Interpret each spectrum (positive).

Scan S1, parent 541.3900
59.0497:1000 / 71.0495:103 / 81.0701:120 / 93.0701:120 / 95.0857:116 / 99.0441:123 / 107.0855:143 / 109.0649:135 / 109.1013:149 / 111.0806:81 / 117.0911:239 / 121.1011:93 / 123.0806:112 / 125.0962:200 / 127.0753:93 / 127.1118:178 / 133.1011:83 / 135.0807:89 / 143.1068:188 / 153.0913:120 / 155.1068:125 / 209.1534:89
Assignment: Tentative formulas, best first: C34H53O5+, score 0.54. If C34H53O5+: assigned ions: 209.1534 C13H21O2+, 155.1068 C9H15O2+, 153.0913 C9H13O2+, 143.1068 C8H15O2+, 135.0807 C9H11O+, 133.1011 C10H13+, 127.1118 C8H15O+, 127.0753 C7H11O2+, 125.0962 C8H13O+, 123.0806 C8H11O+, 121.1011 C9H13+, 117.0911 C6H13O2+, 111.0806 C7H11O+, 109.1013 C8H13+, 109.0649 C7H9O+, 107.0855 C8H11+, 99.0441 C5H7O2+, 95.0857 C7H11+, 93.0701 C7H9+, 81.0701 C6H9+, 71.0495 C4H7O+, 59.0497 C3H7O+. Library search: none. Elutes at 3.3 min.

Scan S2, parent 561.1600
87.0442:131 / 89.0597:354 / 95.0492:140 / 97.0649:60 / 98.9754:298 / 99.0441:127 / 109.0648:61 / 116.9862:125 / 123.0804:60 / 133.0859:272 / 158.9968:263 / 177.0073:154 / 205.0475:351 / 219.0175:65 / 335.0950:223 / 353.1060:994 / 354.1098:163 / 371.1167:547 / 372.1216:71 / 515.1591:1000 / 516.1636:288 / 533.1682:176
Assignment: Small ions: 89.0597 C4H9O2+, 87.0442 C4H7O2+. Possible markers: 89.0597 (polyethylene glycol unit). No formula scored well. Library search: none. Elutes at 2.4 min.

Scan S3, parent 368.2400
67.0546:326 (C5H7+) / 71.0859:489 (C5H11+) / 79.0545:246 (C6H7+) / 81.0701:345 (C6H9+) / 95.0856:345 (C7H11+) / 97.1013:314 (C7H13+) / 99.0805:341 (C6H11O+) / 107.0856:341 (C8H11+) / 109.1013:284 (C8H13+) / 113.0598:293 (C6H9O2+) / 113.0961:414 (C7H13O+) / 125.0962:380 (C8H13O+) / 141.0911:586 (C8H13O2+) / 149.0599:702 (C9H9O2+) / 151.1119:381 (C10H15O+) / 163.0756:583 (C10H11O2+) / 171.1020:298 (C9H15O3+ (loss of C9H20NNaO2)) / 177.1276:275 (C12H17O+ (loss of C6H18NNaO4)) / 180.9897:720 / 275.2005:838 (C18H27O2+ (loss of H8NNaO3)) / 293.2108:1000 / 294.2141:271
Assignment: Tentative composition C18H35NNaO5+. Another ion of the same compound would help confirm this. Elutes at 3.7 min.

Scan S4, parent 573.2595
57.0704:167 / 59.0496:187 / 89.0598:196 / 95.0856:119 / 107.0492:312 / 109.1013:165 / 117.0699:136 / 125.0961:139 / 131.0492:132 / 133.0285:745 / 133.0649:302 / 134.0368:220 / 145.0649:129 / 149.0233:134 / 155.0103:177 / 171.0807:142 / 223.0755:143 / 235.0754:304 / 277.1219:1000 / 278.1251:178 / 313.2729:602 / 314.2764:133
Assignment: Small ions: 117.0699 C9H9+, 109.1013 C8H13+, 95.0856 C7H11+, 89.0598 C4H9O2+, 59.0496 C3H7O+, 57.0704 C4H9+. Possible markers: 89.0598 (polyethylene glycol unit). No formula scored well. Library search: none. Elutes at 4.0 min.

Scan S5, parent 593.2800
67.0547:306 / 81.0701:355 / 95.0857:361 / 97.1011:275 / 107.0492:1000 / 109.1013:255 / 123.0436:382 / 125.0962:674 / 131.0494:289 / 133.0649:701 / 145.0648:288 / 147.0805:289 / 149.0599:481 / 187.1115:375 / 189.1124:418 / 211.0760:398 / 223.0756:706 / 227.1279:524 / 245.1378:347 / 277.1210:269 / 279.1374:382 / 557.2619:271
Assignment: Losses from the precursor: 2 H2O to 557.2619. Small ions: 109.1013 C8H13+, 97.1011 C7H13+, 95.0857 C7H11+, 81.0701 C6H9+, 67.0547 C5H7+. Tentative formulas, best first: C27H45O14+, score 0.49. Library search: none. Elutes at 3.5 min.

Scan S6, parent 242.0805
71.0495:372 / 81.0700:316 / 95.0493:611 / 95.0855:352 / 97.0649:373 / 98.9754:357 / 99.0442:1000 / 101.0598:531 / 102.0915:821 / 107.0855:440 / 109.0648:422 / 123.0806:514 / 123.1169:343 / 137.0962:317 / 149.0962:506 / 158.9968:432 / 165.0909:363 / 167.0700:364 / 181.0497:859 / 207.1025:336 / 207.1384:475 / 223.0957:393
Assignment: Small ions: 107.0855 C8H11+, 95.0855 C7H11+, 81.0700 C6H9+, 71.0495 C4H7O+. No formula scored well. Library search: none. Elutes at 1.6 min.

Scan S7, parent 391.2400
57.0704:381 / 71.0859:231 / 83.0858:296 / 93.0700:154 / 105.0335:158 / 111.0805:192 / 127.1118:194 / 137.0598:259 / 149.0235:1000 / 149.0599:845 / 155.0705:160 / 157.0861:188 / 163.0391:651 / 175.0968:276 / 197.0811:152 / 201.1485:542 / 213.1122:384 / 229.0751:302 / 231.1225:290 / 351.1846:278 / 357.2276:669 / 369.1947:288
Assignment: Small ions: 93.0700 C7H9+, 83.0858 C6H11+, 71.0859 C5H11+, 57.0704 C4H9+. No formula scored well. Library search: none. Elutes at 3.7 min.

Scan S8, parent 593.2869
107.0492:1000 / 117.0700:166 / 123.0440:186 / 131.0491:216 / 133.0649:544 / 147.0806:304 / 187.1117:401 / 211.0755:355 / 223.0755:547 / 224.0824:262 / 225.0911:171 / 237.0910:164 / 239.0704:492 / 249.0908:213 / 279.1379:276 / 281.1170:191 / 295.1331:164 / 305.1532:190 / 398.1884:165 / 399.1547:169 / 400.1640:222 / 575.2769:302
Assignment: Losses from the precursor: H2O to 575.2769. Small ions: 117.0700 C9H9+. Tentative formulas, best first: C33H41N2O8+, score 0.19. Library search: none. Elutes at 4.0 min.

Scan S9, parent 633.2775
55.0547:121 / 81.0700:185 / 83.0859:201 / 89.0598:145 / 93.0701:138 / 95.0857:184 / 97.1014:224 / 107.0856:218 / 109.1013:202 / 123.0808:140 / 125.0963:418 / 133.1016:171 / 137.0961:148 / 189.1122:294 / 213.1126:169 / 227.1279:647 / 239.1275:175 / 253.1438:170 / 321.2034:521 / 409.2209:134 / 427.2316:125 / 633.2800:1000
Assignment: Small ions: 133.1016 C10H13+, 123.0808 C8H11O+, 109.1013 C8H13+, 107.0856 C8H11+, 97.1014 C7H13+, 95.0857 C7H11+, 93.0701 C7H9+, 89.0598 C4H9O2+, 83.0859 C6H11+, 81.0700 C6H9+, 55.0547 C4H7+. Possible markers: 89.0598 (polyethylene glycol unit). No formula scored well. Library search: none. Elutes at 3.7 min.

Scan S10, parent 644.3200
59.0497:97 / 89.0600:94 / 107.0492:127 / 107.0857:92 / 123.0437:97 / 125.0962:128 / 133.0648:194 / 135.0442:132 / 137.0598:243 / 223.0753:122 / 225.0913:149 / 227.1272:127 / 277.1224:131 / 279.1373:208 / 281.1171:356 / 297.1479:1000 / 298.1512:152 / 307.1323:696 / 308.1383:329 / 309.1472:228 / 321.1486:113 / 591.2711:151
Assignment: Small ions: 107.0857 C8H11+, 89.0600 C4H9O2+, 59.0497 C3H7O+. No formula scored well. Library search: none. Elutes at 3.4 min.

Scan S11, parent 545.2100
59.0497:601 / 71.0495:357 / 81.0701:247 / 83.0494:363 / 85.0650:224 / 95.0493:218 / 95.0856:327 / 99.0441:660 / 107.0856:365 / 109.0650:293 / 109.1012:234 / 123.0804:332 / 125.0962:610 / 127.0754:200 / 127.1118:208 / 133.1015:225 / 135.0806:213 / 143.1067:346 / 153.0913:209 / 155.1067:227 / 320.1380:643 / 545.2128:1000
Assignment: Small ions: 133.1015 C10H13+, 109.1012 C8H13+, 107.0856 C8H11+, 95.0856 C7H11+, 81.0701 C6H9+, 71.0495 C4H7O+, 59.0497 C3H7O+. No formula scored well. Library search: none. Elutes at 3.3 min.

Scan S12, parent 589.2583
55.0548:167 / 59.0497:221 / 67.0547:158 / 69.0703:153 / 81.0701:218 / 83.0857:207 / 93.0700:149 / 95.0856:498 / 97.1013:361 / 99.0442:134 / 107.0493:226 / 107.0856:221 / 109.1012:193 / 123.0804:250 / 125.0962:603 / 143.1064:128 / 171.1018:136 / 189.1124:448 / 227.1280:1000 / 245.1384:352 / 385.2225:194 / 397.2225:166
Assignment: Small ions: 109.1012 C8H13+, 107.0856 C8H11+, 97.1013 C7H13+, 95.0856 C7H11+, 93.0700 C7H9+, 83.0857 C6H11+, 81.0701 C6H9+, 69.0703 C5H9+, 67.0547 C5H7+, 59.0497 C3H7O+, 55.0548 C4H7+. No formula scored well. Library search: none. Elutes at 3.7 min.

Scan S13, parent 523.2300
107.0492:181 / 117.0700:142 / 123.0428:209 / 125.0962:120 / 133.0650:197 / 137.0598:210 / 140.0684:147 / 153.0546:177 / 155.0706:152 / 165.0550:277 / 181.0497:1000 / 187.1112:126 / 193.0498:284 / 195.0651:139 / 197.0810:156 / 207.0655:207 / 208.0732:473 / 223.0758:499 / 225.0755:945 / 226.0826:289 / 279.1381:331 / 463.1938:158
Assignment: Small ions: 117.0700 C9H9+. No formula scored well. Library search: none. Elutes at 3.3 min.

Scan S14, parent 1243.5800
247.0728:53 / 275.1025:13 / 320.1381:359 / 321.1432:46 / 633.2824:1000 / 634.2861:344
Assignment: The ion is C76H84NaO14+. Another ion of the same compound would help confirm this. Much of the strong signal is not assigned to this ion. Elutes at 4.0 min.

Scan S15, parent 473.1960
59.0497:1000 (C3H7O+) / 81.0701:645 (C6H9+) / 83.0494:483 (C5H7O+) / 93.0699:528 (C7H9+) / 95.0857:557 (C7H11+) / 99.0441:819 (C5H7O2+) / 107.0492:453 (C7H7O+) / 107.0856:571 (C8H11+) / 109.0648:435 (C7H9O+) / 109.1012:609 (C8H13+) / 125.0961:705 (C8H13O+) / 133.0285:836 (C8H5O2+) / 137.0599:515 (C8H9O2+) / 149.0601:750 (C9H9O2+) / 162.0676:417 (C10H10O2+•) / 163.0754:937 (C10H11O2+) / 183.1021:421 (C10H15O3+) / 195.1015:427 (C11H15O3+) / 265.1223:755 (C18H17O2+) / 293.1167:836 (C19H17O3+ (loss of C10H12O3)) / 443.1848:390 (C28H27O5+ (loss of CH2O)) / 473.1968:431 (C29H29O6+ (precursor))
Assignment: Tentative composition C29H29O6+. A better scan would help confirm this. Elutes at 3.5 min.

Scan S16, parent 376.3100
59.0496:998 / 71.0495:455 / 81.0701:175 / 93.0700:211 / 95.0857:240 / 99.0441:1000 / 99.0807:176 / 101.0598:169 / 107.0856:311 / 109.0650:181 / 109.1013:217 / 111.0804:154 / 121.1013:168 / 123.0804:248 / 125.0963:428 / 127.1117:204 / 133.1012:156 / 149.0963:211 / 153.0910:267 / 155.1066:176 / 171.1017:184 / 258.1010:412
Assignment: Small ions: 133.1012 C10H13+, 121.1013 C9H13+, 109.1013 C8H13+, 107.0856 C8H11+, 95.0857 C7H11+, 93.0700 C7H9+, 81.0701 C6H9+, 71.0495 C4H7O+, 59.0496 C3H7O+. No formula scored well. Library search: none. Elutes at 3.0 min.

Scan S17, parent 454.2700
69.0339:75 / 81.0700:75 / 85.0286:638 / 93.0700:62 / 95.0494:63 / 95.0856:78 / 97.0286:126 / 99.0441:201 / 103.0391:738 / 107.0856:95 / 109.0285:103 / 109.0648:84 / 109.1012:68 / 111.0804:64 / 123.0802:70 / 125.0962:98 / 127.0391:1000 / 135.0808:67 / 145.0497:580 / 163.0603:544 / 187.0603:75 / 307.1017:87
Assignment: Small ions: 135.0808 C9H11O+, 109.1012 C8H13+, 107.0856 C8H11+, 103.0391 C4H7O3+, 95.0856 C7H11+, 93.0700 C7H9+, 85.0286 C4H5O2+, 81.0700 C6H9+, 69.0339 C4H5O+. No formula scored well. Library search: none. Elutes at 2.8 min.

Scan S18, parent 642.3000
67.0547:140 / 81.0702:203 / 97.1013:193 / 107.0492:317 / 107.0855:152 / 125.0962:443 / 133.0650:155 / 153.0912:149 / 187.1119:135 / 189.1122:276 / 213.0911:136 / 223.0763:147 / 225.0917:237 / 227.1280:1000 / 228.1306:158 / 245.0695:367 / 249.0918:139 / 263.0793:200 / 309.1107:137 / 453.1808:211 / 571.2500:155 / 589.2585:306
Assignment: Small ions: 107.0855 C8H11+, 97.1013 C7H13+, 81.0702 C6H9+, 67.0547 C5H7+. No formula scored well. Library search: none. Elutes at 3.7 min.

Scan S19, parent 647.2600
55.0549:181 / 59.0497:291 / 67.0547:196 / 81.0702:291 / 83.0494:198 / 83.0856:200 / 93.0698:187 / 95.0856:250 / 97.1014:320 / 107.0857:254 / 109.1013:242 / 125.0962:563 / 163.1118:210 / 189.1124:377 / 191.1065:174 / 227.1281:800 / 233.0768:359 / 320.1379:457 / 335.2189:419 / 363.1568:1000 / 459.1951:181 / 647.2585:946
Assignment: Small ions: 109.1013 C8H13+, 107.0857 C8H11+, 97.1014 C7H13+, 95.0856 C7H11+, 93.0698 C7H9+, 83.0856 C6H11+, 81.0702 C6H9+, 67.0547 C5H7+, 59.0497 C3H7O+, 55.0549 C4H7+. No formula scored well. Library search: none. Elutes at 3.7 min.

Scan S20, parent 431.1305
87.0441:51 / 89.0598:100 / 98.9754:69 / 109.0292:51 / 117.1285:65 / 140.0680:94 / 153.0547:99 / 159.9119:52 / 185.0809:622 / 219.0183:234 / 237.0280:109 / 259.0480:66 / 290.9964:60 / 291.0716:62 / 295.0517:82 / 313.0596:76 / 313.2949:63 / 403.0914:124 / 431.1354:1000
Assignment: Small ions: 117.1285 C7H17O+, 109.0292 C6H5O2+, 89.0598 C4H9O2+, 87.0441 C4H7O2+. Possible markers: 89.0598 (polyethylene glycol unit). No formula scored well. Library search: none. Elutes at 1.7 min.

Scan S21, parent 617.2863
57.0704:71 (C4H9+) / 59.0496:162 (C3H7O+) / 71.0494:78 (C4H7O+) / 71.0859:94 (C5H11+) / 81.0700:94 (C6H9+) / 83.0492:70 (C5H7O+) / 83.0855:74 (C6H11+) / 89.0598:222 / 93.0699:78 (C7H9+) / 95.0490:67 (C6H7O+) / 95.0858:109 (C7H11+) / 97.1011:120 (C7H13+) / 99.0440:88 (C5H7O2+) / 107.0857:95 (C8H11+) / 109.1011:84 (C8H13+) / 123.0805:78 (C8H11O+) / 125.0961:199 (C8H13O+) / 133.0859:145 / 151.1116:77 (C10H15O+) / 189.1127:90 (C9H17O4+) / 227.1277:230 (C12H19O4+) / 617.2861:1000 (C38H42NaO6+ (precursor))
Assignment: Ion C38H42NaO6+, likely [M+Na]+ of C38H42O6; structure open. Another ion of the same compound would help confirm this. Elutes at 4.0 min.

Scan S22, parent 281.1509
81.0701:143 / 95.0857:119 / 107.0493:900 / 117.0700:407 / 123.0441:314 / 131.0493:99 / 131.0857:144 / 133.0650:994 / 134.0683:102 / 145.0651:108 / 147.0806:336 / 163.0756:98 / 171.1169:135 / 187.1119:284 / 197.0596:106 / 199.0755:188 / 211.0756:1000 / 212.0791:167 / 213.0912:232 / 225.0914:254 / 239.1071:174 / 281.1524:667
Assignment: Small ions: 171.1169 C13H15+, 131.0857 C10H11+, 117.0700 C9H9+, 95.0857 C7H11+, 81.0701 C6H9+. No formula scored well. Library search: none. Elutes at 3.3 min.

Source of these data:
Sample origin: Homo sapiens
MS platform: Q Exactive
Study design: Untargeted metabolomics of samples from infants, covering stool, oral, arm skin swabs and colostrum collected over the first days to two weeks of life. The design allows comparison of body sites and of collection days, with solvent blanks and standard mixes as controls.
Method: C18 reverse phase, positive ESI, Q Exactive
Material: arm skin swab
Extract: ethanol-water (9:1)
